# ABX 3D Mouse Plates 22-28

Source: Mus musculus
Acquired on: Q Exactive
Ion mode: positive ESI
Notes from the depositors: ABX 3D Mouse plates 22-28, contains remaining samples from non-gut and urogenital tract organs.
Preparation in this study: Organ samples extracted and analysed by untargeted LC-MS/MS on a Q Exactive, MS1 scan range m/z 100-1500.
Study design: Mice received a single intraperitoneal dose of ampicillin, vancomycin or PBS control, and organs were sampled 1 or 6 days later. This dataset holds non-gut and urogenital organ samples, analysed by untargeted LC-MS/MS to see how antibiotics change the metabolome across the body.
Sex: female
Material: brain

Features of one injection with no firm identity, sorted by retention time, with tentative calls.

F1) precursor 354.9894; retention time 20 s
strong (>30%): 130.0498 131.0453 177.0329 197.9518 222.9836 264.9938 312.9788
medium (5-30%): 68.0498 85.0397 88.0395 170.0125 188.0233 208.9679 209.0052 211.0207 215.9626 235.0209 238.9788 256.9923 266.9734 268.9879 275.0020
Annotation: Candidate ion formulas, none certain: C9H11N2O9S2+, score 0.10. Precursor loses C2H2O to 312.9788. Low-mass fragments fit 130.0498 C5H8NO3+, 88.0395 C3H6NO2+, 85.0397 C3H5N2O+, 68.0498 C4H6N+.

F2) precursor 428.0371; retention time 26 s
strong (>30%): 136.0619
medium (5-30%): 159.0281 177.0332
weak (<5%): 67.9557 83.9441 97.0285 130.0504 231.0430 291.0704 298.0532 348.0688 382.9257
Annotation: Tentatively Adenosine 5'-diphosphate, Nc1ncnc2c1ncn2C1OC(COP(=O)(O)OP(=O)(O)O)C(O)C1O (C10H15N5O10P2, [M+H]+). Likely class: Purine nucleotides. This scan alone may not settle the call.
Chance of each structure for C10H15N5O10P2 [M+H]+: Adenosine 5'-diphosphate, Nc1ncnc2c1ncn2C1OC(COP(=O)(O)OP(=O)(O)O)C(O)C1O, p=0.64; Adenosine 3',5'-diphosphate, Nc1ncnc2c1ncn2C1OC(COP(=O)(O)O)C(OP(=O)(O)O)C1O, p=0.05; something else, p=0.31
Peak formulas, by exact mass: 159.0281: C6H7O5+; 136.0619: C5H6N5+

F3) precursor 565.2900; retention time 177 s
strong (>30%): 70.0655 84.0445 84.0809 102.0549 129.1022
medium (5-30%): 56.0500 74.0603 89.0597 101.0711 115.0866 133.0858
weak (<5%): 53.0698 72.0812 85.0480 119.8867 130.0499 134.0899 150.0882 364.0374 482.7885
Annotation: Candidate ion formulas, none certain: C32H41N2O7+, score 0.20. Low-mass fragments fit 133.0858 C6H13O3+, 129.1022 C6H13N2O+, 115.0866 C5H11N2O+, 102.0549 C4H8NO2+, 101.0711 C4H9N2O+, 89.0597 C4H9O2+, 84.0809 C5H10N+, 84.0445 C4H6NO+, 74.0603 C3H8NO+, 70.0655 C4H8N+, 56.0500 C3H6N+.

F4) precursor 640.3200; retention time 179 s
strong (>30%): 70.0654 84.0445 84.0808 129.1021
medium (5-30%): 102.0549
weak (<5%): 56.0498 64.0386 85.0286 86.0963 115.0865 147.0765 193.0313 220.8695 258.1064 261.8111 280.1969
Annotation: Low-mass fragments fit 129.1021 C6H13N2O+, 102.0549 C4H8NO2+, 84.0808 C5H10N+, 84.0445 C4H6NO+, 70.0654 C4H8N+.

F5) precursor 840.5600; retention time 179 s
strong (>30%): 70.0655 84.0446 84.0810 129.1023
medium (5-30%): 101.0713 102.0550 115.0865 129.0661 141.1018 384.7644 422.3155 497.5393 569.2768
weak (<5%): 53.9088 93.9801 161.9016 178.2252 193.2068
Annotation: Low-mass fragments fit 129.1023 C6H13N2O+, 129.0661 C5H9N2O2+, 115.0865 C5H11N2O+, 102.0550 C4H8NO2+, 101.0713 C4H9N2O+, 84.0810 C5H10N+, 84.0446 C4H6NO+, 70.0655 C4H8N+.

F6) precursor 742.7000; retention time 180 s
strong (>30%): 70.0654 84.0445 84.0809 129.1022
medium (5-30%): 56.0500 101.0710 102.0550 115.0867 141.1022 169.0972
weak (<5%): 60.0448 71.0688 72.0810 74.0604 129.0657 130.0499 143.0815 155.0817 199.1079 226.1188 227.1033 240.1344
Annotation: Candidate ion formulas, none certain: C44H92N3O5+, score 0.11. Low-mass fragments fit 169.0972 C8H13N2O2+, 141.1022 C7H13N2O+, 129.1022 C6H13N2O+, 115.0867 C5H11N2O+, 102.0550 C4H8NO2+, 101.0710 C4H9N2O+, 84.0809 C5H10N+, 84.0445 C4H6NO+, 70.0654 C4H8N+, 56.0500 C3H6N+.

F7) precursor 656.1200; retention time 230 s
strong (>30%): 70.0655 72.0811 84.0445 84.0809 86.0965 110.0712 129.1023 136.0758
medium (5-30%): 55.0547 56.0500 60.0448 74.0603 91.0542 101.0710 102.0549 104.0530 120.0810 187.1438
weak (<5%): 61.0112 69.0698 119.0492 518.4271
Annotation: Low-mass fragments fit 136.0758 C8H10NO+, 129.1023 C6H13N2O+, 120.0810 C8H10N+, 110.0712 C5H8N3+, 102.0549 C4H8NO2+, 101.0710 C4H9N2O+, 91.0542 C7H7+, 86.0965 C5H12N+, 84.0809 C5H10N+, 84.0445 C4H6NO+, 74.0603 C3H8NO+, 72.0811 C4H10N+, 70.0655 C4H8N+, 60.0448 C2H6NO+, 56.0500 C3H6N+, 55.0547 C4H7+.

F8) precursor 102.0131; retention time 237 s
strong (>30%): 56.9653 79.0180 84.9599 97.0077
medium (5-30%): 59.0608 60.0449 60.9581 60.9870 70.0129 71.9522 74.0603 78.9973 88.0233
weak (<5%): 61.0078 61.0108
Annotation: Reads as inorganic or metal-containing ion.
